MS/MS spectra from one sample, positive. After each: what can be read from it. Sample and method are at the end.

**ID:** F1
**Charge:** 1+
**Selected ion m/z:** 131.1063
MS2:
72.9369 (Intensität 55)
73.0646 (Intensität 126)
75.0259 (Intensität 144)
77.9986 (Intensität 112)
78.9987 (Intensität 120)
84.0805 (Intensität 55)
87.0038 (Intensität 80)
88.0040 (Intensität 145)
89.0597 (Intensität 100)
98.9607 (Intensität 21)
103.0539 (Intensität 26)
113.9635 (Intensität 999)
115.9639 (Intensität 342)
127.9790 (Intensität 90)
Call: Ion formula probably C7H15O2+. The call may need more than this one scan. Much of the strong signal is not assigned to this ion. RT 9.8 min.

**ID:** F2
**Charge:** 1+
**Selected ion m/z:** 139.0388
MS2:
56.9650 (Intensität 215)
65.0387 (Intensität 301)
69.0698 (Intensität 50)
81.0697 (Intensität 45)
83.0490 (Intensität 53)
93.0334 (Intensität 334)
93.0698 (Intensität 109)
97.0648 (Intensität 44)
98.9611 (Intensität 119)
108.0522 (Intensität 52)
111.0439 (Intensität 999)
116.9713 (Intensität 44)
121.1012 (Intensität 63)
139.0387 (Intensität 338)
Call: [M+H]+ of C7H6O3; a weak lead is 3,4-Dihydroxybenzaldehyde, O=Cc1ccc(O)c(O)c1 or something close to it. RT 9.8 min.
Structure candidates for C7H6O3 [M+H]+, most likely first: 3,4-Dihydroxybenzaldehyde, O=Cc1ccc(O)c(O)c1 0.30; 2,3-Dihydroxybenzaldehyde, O=Cc1cccc(O)c1O 0.06; 2,5-Dihydroxybenzaldehyde, O=Cc1cc(O)ccc1O 0.04; something else 0.60
Annotated peaks: 65.0387 C5H5+; 83.0490 C5H7O+; 93.0334 C6H5O+; 111.0439 C6H7O2+; 139.0387 precursor

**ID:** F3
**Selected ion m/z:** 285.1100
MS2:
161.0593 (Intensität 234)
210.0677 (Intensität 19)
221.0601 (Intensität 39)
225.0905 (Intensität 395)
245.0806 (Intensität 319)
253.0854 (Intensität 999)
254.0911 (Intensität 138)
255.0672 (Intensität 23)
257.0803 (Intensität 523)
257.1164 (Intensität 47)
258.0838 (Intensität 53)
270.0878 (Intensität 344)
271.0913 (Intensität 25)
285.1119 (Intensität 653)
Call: C17H17O4+; most likely C17H16O4 as [M+H]+. No structure assigned. RT 9.9 min.
Annotated peaks: 161.0593 C10H9O2+; 225.0905 C15H13O2+; 245.0806 C14H13O4+; 253.0854 C16H13O3+; 257.0803 C15H13O4+; 257.1164 C16H17O3+; 285.1119 precursor

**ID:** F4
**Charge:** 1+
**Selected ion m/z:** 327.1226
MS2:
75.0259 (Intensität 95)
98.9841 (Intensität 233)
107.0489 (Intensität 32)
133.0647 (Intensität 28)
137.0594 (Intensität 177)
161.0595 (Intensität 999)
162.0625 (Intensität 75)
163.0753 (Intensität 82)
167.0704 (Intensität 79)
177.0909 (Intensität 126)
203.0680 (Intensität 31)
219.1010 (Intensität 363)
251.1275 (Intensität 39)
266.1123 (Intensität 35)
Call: Ion formula C19H19O5+; adduct and structure open. A better scan would help confirm this. RT 9.9 min.
Annotated peaks: 137.0594 C8H9O2+; 161.0595 C10H9O2+; 163.0753 C10H11O2+; 167.0704 C9H11O3+; 177.0909 C11H13O2+; 219.1010 C13H15O3+

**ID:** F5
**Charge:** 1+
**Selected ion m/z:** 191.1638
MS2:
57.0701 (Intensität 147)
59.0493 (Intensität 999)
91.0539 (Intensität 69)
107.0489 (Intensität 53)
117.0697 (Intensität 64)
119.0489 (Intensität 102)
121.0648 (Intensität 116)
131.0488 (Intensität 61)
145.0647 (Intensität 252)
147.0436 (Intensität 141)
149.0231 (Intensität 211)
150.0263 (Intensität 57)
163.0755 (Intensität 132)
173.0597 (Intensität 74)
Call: Ion formula probably C10H23O3+. RT 9.8 min.
Annotated peaks: 57.0701 C4H9+; 59.0493 C3H7O+

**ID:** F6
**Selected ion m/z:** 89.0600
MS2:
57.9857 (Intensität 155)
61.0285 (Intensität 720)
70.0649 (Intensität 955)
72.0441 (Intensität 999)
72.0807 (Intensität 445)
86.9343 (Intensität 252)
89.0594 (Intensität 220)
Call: Precursor loses C2H4 to 61.0285. By mass alone: 61.0285 C2H5O2+. Formula: undetermined. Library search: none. RT 9.9 min.

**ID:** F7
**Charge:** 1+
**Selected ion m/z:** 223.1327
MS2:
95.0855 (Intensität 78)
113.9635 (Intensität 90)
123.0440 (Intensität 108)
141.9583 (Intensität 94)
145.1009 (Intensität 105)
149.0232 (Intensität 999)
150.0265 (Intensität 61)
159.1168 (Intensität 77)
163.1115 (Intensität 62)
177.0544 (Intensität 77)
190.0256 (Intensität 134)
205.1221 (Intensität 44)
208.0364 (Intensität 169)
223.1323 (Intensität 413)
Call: C13H19O3+; most likely C13H18O3 as [M+H]+. No structure assigned. RT 9.9 min.

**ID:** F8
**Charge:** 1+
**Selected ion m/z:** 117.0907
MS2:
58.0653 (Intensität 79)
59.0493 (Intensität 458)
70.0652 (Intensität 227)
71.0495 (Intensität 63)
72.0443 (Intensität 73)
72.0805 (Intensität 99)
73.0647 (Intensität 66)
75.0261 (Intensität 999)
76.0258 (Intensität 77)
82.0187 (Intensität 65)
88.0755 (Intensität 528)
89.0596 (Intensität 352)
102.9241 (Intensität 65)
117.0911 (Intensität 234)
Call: Precursor loses C2H4 to 89.0596. By mass alone: 89.0596 C4H9O2+, 88.0755 C4H10NO+, 72.0805 C4H10N+, 72.0443 C3H6NO+, 70.0652 C4H8N+, 59.0493 C3H7O+, 58.0653 C3H8N+. Formula: undetermined. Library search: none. RT 9.7 min.

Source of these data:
Listed for the study as a whole: Bacteria, Fungi
Instrument: Q Exactive Plus
Study design: Thirty wood species were naturally inoculated, wetted and held at high humidity to study how wood extractive chemistry relates to microbial growth. Wood shavings and surface swab extracts were profiled by reverse phase LC-MS/MS.
Sample metadata: material: wood shavings extract; method: reverse phase LC-MS/MS, Q Exactive Plus; extract: 50% methanol soak
Study: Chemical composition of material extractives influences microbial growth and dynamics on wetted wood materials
Tags: metabolomics, built environment, wood
